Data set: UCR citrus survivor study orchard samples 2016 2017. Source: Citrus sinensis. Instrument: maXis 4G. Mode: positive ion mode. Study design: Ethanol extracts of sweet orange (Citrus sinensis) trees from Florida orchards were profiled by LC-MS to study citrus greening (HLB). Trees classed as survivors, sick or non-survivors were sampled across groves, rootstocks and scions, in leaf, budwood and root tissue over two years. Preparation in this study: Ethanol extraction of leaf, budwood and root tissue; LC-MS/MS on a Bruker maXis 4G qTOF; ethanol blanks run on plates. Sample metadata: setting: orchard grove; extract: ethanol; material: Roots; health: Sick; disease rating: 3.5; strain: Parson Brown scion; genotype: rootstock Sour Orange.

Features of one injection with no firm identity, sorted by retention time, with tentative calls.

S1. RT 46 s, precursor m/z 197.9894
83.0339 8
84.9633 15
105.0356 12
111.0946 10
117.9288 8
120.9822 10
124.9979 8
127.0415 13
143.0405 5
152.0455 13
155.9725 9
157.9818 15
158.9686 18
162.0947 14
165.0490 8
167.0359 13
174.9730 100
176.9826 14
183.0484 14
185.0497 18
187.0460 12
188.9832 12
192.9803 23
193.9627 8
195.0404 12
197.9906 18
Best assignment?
Likely inorganic or metal-containing ion. This scan alone may not settle the call. Confidence 0.77.

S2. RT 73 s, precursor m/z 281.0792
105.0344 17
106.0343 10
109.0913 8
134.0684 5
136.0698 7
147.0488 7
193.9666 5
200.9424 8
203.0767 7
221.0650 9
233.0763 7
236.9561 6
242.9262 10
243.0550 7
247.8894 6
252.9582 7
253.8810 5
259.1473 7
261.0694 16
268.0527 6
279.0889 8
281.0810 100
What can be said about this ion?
The ion is C15H14NaO4+. Another ion of the same compound would help confirm this.

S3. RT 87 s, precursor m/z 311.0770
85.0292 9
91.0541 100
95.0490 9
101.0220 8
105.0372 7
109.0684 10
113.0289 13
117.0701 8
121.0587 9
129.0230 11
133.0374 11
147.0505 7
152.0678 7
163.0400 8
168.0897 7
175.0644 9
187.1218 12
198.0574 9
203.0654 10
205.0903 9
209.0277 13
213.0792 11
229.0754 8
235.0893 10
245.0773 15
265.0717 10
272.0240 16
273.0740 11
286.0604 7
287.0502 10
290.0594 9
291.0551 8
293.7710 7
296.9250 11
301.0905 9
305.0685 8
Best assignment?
Precursor loses CH2O2 to 265.0717. Small ions: 117.0701 C9H9+, 85.0292 C4H5O2+. No confident formula. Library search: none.

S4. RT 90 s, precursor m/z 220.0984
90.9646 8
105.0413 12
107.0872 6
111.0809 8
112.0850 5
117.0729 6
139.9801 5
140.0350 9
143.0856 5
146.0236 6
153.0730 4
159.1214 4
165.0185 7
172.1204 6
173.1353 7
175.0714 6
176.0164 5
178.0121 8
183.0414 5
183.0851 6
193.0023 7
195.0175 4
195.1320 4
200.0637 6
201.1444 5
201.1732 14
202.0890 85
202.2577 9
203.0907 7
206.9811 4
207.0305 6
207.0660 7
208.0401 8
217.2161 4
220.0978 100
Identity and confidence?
The ion is C12H14NO3+. This scan alone may not settle the call.

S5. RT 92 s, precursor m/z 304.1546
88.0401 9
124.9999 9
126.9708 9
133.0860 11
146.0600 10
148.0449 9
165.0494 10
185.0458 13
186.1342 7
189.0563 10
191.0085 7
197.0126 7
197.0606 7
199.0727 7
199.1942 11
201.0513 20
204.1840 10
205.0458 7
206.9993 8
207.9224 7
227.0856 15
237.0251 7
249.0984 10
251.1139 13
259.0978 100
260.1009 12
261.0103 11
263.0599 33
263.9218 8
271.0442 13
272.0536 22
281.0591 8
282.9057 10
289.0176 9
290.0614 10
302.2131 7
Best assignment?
Best ion formula, uncertain: C17H22NO4+.

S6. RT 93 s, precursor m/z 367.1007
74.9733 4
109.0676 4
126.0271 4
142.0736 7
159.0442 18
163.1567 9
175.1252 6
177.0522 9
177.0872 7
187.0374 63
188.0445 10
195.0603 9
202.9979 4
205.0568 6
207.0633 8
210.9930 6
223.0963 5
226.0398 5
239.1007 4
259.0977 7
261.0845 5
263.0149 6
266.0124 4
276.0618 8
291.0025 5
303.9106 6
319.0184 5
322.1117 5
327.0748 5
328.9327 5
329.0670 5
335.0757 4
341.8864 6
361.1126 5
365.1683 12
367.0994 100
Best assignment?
Likely formula C15H20O9 ([M+Na]+, ion C15H20NaO9+). This scan alone may not settle the call. Confidence 0.71.
Peaks:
  159.0442 C10H7O2+
  177.0522 C8H10NaO3+
  187.0374 C9H8NaO3+
  207.0633 C9H12NaO4+
  263.0149 C10H8NaO7+
  335.0757 C14H16NaO8+ loss of CH4O
  367.0994 C15H20NaO9+ precursor

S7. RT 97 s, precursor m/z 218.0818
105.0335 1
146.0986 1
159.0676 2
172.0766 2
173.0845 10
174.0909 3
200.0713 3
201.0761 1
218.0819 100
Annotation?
[M+H]+ of C12H11NO3; best candidate, uncertain: 2-(1-methyl-4-oxoquinolin-2-yl)acetic acid, Cn1c(CC(=O)O)cc(=O)c2ccccc21. Class: Quinolines and derivatives. Confidence 0.55.
Structure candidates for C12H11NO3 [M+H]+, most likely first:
  0.55 2-(1-methyl-4-oxoquinolin-2-yl)acetic acid, Cn1c(CC(=O)O)cc(=O)c2ccccc21
  0.06 2-(1-methyl-2-oxoquinolin-4-yl)acetic acid, Cn1c(=O)cc(CC(=O)O)c2ccccc21
  0.39 none of these
Peaks:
  105.0335 C7H5O+
  172.0766 C11H10NO+ loss of CH2O2
  174.0909 C11H12NO+ loss of CO2
  200.0713 C12H10NO2+ loss of H2O
  218.0819 C12H12NO3+ precursor

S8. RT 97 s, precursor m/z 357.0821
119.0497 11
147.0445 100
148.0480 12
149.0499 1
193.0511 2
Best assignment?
Likely Coumaroyl + C6H9O8, O=C(C=Cc1ccc(O)cc1)OC(C(=O)O)C(O)C(O)C(O)C(=O)O (C15H16O10, [M+H]+). Confidence 0.81.
Structure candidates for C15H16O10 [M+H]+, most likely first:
  0.81 Coumaroyl + C6H9O8, O=C(C=Cc1ccc(O)cc1)OC(C(=O)O)C(O)C(O)C(O)C(=O)O
  0.19 none of these
Peaks:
  119.0497 C8H7O+ (*C=Cc1ccc(O)cc1)
  147.0445 C9H7O2+ coumaroyl acylium
